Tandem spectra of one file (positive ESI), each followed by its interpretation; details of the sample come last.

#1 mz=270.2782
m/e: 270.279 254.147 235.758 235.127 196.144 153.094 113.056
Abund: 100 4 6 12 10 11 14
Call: Ion formula probably C17H36NO+. This scan alone may not settle the call. Observed at 592 s.

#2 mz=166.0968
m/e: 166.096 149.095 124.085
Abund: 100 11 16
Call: Ion formula probably C8H12N3O+. This scan alone may not settle the call. Observed at 593 s.

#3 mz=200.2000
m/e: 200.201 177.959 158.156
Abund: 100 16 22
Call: Composition C12H26NO+; not identified further. This scan alone may not settle the call. Observed at 594 s.

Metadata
Species: Homo sapiens
Mass spectrometer: maXis
Preparation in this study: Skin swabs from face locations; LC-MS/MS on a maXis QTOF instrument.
This injection: time: day 14, 84 hours after use; treatment: Colgate facial cleanser; material: facial skin swab
Title: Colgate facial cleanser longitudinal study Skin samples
